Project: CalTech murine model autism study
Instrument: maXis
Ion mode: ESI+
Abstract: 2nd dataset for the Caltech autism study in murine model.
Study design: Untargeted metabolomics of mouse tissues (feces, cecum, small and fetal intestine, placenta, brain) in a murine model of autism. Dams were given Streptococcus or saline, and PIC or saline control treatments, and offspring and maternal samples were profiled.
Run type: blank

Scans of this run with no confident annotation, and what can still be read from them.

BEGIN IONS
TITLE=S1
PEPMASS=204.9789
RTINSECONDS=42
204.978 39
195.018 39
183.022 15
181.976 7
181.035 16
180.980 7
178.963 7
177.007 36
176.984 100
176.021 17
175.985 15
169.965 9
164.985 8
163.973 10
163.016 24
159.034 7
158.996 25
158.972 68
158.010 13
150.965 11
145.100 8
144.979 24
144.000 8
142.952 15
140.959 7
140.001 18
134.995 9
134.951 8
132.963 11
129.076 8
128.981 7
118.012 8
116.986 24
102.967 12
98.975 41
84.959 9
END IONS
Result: Neutral losses: CO to 176.984, CH2O2 to 158.972. No formula scored well. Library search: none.

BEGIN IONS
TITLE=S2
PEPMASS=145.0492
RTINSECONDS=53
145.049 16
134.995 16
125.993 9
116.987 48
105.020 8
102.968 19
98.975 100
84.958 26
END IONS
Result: Likely inorganic or metal-containing ion.

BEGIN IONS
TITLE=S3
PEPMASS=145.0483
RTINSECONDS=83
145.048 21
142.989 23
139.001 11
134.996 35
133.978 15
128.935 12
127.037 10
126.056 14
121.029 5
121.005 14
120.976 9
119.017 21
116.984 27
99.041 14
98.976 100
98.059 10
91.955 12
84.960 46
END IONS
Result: Likely inorganic or metal-containing ion.

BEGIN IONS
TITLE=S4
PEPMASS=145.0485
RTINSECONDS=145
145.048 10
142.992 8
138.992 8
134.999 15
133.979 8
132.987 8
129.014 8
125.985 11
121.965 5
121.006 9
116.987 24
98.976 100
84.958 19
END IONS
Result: Likely inorganic or metal-containing ion.

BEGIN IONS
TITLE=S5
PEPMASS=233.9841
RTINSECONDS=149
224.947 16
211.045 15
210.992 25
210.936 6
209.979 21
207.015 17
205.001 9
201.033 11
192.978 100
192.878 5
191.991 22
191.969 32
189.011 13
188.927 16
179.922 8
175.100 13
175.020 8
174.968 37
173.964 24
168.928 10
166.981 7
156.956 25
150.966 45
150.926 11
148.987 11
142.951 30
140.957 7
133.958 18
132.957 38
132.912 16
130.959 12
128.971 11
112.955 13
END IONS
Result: Neutral losses: C2H7N to 188.927, C2H4O2 to 173.964. No formula scored well. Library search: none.

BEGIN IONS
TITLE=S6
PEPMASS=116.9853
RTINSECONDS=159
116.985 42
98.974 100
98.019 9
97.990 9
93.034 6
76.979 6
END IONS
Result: Neutral losses: H2O to 98.974. Tentative formulas, best first: C3H2ClN2O+ 0.50. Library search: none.

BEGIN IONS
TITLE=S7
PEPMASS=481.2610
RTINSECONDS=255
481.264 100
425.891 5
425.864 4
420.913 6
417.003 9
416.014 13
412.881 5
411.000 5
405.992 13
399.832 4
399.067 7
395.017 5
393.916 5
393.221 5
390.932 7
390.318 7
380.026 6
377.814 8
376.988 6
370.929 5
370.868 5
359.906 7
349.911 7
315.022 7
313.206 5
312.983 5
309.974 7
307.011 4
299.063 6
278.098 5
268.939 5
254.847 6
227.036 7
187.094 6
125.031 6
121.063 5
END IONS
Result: Tentative composition C26H41O6S+. This ion alone may not settle the call.

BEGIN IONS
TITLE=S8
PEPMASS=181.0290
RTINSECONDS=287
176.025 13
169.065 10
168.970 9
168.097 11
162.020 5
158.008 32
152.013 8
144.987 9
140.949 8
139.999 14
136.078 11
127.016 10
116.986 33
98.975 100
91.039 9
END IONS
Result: Reads as calcium adduct ion (CaC6H9N2O2+).

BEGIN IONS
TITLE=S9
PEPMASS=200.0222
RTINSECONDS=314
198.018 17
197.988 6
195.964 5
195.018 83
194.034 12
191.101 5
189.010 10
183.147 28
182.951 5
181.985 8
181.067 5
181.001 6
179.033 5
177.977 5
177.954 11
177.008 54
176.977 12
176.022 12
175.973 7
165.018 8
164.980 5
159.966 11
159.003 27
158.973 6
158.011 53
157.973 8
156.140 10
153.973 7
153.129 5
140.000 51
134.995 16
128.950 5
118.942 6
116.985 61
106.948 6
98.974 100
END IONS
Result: Reads as calcium adduct ion (CaC6H10NO4+).

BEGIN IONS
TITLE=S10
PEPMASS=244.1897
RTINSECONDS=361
244.189 11 precursor
229.103 3
228.185 2
227.183 18
227.146 2
226.179 100 C13H24NO2+
226.085 2
225.982 2
224.993 3
221.020 5
215.998 4
208.171 8
203.996 3
198.182 8
190.983 2
185.930 3
183.986 5
183.149 3
182.987 3
181.153 3
180.173 10
179.956 2
176.987 4
175.976 3
173.988 2
165.010 4
163.148 8 C12H19+
159.081 2
157.033 3
150.964 2
138.129 4 C9H16N+
136.954 4
136.075 2
124.113 3
97.065 4
85.101 6 C6H13+
END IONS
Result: C13H26NO3+; most likely C13H25NO3 as [M+H]+. No structure assigned. This scan alone may not settle the call.

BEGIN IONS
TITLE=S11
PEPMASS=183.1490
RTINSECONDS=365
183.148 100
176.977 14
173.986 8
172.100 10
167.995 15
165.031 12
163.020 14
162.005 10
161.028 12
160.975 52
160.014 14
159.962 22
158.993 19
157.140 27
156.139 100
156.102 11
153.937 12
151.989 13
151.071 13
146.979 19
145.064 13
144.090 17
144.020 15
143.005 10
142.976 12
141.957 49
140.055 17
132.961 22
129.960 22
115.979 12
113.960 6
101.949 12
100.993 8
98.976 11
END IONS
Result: Tentative composition C10H19N2O+. This scan alone may not settle the call. Much of the strong signal is not assigned to this ion.

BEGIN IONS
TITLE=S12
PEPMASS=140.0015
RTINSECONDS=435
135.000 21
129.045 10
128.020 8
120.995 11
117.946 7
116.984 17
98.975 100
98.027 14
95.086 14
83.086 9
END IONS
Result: Likely inorganic or metal-containing ion.

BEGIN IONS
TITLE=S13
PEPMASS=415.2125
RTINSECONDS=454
401.356 5
397.060 7
394.213 6
393.955 5
385.909 5
366.351 9
360.019 5
329.938 5
324.008 6
319.076 5
282.144 5
281.138 7 C15H21O5+
278.994 4
245.074 7
241.878 6
237.949 5
215.090 6 C10H15O5+
212.975 8
209.080 4 C11H13O4+
201.917 5
200.840 11
200.084 6
192.928 6
169.981 9
158.962 5
147.065 5 C6H11O4+
136.084 5
135.078 32
135.060 13
134.069 6
121.090 5
120.089 7
119.085 100 C9H11+
117.070 4 C9H9+
91.053 5 C7H7+
81.030 6
END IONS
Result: Ion formula C24H31O6+; adduct and structure open. This scan alone may not settle the call.

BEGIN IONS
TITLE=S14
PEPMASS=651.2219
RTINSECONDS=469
647.887 6
630.018 5
628.051 6
626.031 9
621.012 6
604.920 8
577.769 7
569.535 12
551.966 7
548.094 11
545.123 6
544.342 6
520.885 6
503.365 8
498.284 8
460.857 6
446.929 5
443.906 9
426.921 6
421.781 7
401.881 10
349.176 10
343.014 12
338.107 10
337.108 100
337.002 10
334.852 9
325.862 10
325.002 7
298.882 6
295.906 6
290.956 5
209.101 8 C8H17O6+
197.129 8
177.109 7
136.060 8
END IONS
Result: [2M+Na]+ of C18H18O5; best candidate, uncertain: Diethylene glycol dibenzoate, O=C(OCCOCCOC(=O)c1ccccc1)c1ccccc1. This ion alone may not settle the call.

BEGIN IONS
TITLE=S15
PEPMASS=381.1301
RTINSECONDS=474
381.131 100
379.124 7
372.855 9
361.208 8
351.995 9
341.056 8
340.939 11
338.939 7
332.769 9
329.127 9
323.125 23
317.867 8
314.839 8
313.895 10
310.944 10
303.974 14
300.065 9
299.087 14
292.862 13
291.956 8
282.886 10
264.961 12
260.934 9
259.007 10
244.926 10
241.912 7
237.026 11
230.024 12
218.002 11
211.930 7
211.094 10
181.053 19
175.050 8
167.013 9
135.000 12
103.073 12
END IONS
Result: Tentative composition C20H22NaO6+. This ion alone may not settle the call.

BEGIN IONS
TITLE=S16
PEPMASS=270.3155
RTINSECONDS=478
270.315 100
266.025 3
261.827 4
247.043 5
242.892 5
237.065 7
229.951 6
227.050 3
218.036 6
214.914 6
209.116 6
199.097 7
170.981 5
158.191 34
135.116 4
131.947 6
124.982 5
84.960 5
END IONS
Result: Tentative composition C18H40N+.
